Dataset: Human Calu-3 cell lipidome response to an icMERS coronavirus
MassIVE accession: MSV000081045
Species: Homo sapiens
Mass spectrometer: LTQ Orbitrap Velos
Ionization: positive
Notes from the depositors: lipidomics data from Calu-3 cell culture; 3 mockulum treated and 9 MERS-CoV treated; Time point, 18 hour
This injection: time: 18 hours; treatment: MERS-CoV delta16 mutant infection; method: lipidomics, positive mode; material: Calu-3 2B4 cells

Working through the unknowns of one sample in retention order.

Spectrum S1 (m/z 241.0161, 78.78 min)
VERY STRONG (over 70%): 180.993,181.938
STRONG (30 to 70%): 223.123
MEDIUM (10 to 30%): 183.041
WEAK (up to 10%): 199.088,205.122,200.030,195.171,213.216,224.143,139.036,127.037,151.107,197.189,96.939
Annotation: Reads as inorganic or metal-containing ion. A better scan would help confirm this.

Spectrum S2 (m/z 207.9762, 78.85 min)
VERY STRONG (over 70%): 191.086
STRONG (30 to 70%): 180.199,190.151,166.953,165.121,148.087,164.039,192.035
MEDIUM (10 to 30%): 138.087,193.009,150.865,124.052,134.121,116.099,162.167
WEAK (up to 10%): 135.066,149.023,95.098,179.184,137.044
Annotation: No confident formula. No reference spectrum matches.

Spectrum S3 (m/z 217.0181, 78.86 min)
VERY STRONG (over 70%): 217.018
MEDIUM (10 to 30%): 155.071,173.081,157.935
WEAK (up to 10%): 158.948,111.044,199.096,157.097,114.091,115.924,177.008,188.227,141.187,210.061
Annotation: Fragments with one fitting formula: 111.044 C6H7O2+. No confident formula. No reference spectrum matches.

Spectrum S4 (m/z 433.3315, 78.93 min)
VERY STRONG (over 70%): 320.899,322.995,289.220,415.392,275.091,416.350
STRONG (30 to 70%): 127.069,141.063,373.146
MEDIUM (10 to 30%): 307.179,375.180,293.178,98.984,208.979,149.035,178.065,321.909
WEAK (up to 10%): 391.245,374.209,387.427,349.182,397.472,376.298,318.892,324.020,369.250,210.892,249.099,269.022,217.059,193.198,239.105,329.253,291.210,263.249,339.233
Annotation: Best ion formula, uncertain: C27H45O4+. A better scan would help confirm this. Some main peaks are unassigned, so the spectrum may be mixed.

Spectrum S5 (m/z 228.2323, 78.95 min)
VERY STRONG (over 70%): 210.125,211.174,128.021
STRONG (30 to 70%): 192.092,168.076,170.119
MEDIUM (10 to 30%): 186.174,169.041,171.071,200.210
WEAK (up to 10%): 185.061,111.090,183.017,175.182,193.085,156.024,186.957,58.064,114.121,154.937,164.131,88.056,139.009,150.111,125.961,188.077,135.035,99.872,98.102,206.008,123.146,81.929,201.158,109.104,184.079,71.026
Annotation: Best ion formula, uncertain: C14H30NO+. Some main peaks are unassigned, so the spectrum may be mixed.

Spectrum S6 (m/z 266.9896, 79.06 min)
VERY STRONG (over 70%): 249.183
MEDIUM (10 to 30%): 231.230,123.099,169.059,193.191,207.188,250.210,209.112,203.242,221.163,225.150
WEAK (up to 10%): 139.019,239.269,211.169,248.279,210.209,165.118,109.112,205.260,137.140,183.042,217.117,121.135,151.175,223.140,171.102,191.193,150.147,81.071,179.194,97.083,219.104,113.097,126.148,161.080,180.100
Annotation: Reads as inorganic or metal-containing ion. A better scan would help confirm this.

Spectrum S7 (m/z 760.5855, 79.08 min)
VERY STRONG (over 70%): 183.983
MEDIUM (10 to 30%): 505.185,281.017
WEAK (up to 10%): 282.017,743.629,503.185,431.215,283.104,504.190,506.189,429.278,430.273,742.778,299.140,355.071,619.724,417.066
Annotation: The ion is C42H83NO8P+. A better scan would help confirm this. Some main peaks are unassigned, so the spectrum may be mixed.

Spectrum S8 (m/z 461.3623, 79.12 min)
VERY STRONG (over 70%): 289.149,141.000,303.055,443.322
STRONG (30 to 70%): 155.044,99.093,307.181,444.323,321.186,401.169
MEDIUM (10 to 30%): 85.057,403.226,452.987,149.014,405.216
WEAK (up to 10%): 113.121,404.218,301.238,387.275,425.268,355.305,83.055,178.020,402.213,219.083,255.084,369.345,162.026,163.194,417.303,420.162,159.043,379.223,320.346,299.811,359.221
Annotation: Best ion formula, uncertain: C29H49O4+. A better scan would help confirm this. Some main peaks are unassigned, so the spectrum may be mixed.
